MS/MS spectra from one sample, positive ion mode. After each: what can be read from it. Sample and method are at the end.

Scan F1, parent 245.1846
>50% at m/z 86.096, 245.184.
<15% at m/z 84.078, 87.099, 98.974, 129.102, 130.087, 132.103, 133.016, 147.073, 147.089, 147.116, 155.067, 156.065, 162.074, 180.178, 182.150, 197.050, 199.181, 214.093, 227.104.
Ion C12H25N2O3+, likely [M+H]+ of C12H24N2O3; structure open. Class: Carboxylic acids and derivatives. A better scan would help confirm this. (p = 0.82). RT = 2.4 min.
Structure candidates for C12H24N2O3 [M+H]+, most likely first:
Leucylleucine, CC(C)CC(N)C(=O)NC(CC(C)C)C(=O)O: 0.15
H-Leu-Ile-OH, CCC(C)C(NC(=O)C(N)CC(C)C)C(=O)O: 0.06
something else: 0.79
Peak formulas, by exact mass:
245.184: C12H25N2O3+ (precursor)
147.116: C11H15+ loss of CH10N2O3
129.102: C6H13N2O+
86.096: C5H12N+

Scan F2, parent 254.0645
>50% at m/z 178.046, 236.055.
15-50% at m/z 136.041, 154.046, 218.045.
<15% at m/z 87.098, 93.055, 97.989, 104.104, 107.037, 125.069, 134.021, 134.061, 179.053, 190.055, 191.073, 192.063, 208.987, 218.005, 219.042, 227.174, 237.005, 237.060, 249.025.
Ion formula probably C11H12NO6+. A better scan would help confirm this. RT = 2.4 min

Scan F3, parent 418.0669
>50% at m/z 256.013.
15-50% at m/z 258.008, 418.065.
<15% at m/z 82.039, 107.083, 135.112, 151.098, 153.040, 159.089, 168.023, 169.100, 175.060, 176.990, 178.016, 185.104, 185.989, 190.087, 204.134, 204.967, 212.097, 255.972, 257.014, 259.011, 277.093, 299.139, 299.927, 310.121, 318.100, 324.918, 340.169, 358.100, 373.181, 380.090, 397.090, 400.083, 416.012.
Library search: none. No formula scored well. Losses from the precursor: C6H10O5 to 256.013. By mass alone: 82.039 C3H4N3+. RT = 2.4 min

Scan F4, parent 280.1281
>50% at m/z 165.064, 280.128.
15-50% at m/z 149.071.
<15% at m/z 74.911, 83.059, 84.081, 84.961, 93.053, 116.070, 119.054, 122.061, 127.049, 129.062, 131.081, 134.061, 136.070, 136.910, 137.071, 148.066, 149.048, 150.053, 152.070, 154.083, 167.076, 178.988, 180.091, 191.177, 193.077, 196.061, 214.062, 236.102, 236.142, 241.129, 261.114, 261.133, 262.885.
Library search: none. No formula scored well. By mass alone: 131.081 C5H11N2O2+, 84.081 C5H10N+, 83.059 C4H7N2+. RT = 2.4 min

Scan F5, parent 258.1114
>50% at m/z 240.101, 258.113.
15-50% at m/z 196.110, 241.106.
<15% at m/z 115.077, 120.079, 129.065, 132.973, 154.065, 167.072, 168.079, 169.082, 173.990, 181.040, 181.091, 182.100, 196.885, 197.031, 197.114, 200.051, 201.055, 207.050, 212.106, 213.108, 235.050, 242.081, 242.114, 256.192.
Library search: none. Ranked ion formulas (unconfirmed): C15H16NO3+ 0.94. The first would be C15H15NO3 as [M+H]+. Assuming C15H16NO3+: fragments: 240.101 C15H14NO2+, 212.106 C14H14NO+, 196.110 C14H14N+, 168.079 C12H10N+, 120.079 C8H10N+. Losses from the precursor: CH2O2 to 212.106. RT = 2.4 min

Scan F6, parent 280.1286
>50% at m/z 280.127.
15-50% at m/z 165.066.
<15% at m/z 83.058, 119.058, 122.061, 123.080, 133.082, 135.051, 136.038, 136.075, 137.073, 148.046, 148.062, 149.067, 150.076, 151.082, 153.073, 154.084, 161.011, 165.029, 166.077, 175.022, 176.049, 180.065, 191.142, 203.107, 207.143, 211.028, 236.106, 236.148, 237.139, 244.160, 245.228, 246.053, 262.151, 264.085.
Ion formula probably C13H18N3O4+. (p = 0.58). RT = 2.5 min.
Peak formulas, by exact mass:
280.127: C13H18N3O4+ (precursor)
191.142: C11H17N3+•
180.065: C9H10NO3+
165.066: C8H9N2O2+
165.029: C7H5N2O3+
154.084: C8H12NO2+
150.076: C5H12NO4+
136.075: C8H10NO+
123.080: C8H11O+

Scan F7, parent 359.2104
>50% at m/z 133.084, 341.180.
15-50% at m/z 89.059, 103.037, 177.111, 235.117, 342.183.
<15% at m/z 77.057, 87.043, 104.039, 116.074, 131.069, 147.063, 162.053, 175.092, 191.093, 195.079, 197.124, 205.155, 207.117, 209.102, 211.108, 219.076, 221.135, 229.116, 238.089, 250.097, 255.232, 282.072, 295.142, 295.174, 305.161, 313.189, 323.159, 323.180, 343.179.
Reads as magnesium adduct ion (MgC17H35O4S+). (p = 0.81). RT = 2.5 min

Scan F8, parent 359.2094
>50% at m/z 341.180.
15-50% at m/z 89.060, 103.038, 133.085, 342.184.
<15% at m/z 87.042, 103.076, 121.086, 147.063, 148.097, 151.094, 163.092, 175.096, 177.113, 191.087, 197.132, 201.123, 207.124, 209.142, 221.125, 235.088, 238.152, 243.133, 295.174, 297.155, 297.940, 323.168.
Reads as magnesium adduct ion (MgC17H35O4S+). (p = 0.81). RT = 2.5 min

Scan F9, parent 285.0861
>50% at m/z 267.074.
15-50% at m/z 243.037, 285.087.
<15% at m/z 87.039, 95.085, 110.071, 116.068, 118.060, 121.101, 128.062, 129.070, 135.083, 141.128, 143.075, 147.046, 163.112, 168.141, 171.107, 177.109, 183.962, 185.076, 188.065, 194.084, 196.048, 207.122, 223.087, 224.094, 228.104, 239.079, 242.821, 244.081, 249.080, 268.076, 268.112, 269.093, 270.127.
Ion formula probably C15H13N2O4+. (p = 0.54). RT = 2.5 min.
Peak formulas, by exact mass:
285.087: C15H13N2O4+ (precursor)
267.074: C15H11N2O3+ loss of H2O
239.079: C14H11N2O2+ loss of CH2O2
223.087: C14H11N2O+ loss of CH2O3
129.070: C10H9+

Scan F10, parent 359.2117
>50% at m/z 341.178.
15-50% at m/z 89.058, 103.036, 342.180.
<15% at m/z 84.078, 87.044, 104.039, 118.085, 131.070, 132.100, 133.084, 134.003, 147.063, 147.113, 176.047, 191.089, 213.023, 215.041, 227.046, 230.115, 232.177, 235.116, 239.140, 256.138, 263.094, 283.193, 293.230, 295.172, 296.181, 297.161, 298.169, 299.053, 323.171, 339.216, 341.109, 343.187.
Reads as magnesium adduct ion (MgC17H35O4S+). (p = 0.81). RT = 2.5 min

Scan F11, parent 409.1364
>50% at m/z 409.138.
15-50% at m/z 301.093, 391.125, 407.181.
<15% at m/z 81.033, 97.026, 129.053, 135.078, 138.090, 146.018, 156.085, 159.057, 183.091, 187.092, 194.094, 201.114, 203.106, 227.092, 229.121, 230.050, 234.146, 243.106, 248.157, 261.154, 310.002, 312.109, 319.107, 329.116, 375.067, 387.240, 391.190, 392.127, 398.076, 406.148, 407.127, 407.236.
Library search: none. No formula scored well. Losses from the precursor: H2O to 391.125. RT = 2.5 min

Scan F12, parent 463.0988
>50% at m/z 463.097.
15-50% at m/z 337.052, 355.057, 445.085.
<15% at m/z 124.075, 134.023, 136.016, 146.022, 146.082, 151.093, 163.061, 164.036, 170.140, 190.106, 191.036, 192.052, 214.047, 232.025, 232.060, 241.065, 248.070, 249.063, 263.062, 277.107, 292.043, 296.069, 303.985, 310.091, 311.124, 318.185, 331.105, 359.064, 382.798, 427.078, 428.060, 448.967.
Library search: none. Ranked ion formulas (unconfirmed): C21H23N2O6S2+ 0.22. Losses from the precursor: H2O to 445.085, H2O + NH3 to 428.060, 2 H2O to 427.078. RT = 2.6 min

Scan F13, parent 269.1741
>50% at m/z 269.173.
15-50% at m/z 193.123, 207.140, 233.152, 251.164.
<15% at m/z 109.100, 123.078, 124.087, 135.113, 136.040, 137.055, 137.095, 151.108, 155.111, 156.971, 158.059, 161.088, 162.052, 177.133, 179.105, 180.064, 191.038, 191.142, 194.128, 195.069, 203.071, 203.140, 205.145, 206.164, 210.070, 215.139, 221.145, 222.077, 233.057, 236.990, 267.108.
Ion formula C15H25O4+; adduct and structure open. RT = 2.6 min

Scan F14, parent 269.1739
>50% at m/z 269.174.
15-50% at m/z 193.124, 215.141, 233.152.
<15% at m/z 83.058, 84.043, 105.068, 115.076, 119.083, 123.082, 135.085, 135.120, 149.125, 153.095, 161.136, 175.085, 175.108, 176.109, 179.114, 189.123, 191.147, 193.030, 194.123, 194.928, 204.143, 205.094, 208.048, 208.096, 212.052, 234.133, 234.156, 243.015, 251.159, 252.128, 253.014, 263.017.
Ion formula probably C15H25O4+. RT = 2.6 min

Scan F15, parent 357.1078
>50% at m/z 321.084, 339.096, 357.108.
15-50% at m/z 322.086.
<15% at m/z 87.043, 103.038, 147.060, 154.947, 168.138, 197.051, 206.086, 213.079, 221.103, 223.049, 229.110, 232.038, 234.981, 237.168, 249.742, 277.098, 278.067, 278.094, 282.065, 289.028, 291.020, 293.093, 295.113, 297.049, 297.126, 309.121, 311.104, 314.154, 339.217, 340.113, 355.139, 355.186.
Ion C18H17N2O6+, likely [M+H]+ of C18H16N2O6; structure open. (p = 0.82). RT = 2.6 min.
Peak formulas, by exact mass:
357.108: C18H17N2O6+ (precursor)
339.096: C18H15N2O5+ loss of H2O
321.084: C18H13N2O4+ loss of 2 H2O
297.049: C15H9N2O5+ loss of C3H8O
278.067: C16H10N2O3+•
223.049: C13H7N2O2+
103.038: C4H7O3+
87.043: C4H7O2+

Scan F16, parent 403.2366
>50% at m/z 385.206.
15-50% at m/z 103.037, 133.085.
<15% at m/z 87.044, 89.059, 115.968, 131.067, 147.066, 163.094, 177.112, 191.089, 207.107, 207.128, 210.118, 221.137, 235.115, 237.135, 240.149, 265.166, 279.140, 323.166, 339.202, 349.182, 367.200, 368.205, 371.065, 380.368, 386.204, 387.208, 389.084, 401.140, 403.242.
Reads as magnesium adduct ion (MgC14H36N4O6Na+). (p = 0.73). RT = 2.6 min

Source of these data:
Sample origin: Homo sapiens
Mass spectrometer: maXis
Study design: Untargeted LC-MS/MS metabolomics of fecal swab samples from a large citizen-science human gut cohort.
This injection: clinical group: unhealthy (not otherwise specified); material: feces; extract: 90% ethanol, resuspended in 50% methanol
Title: AmericanGut3K dataset
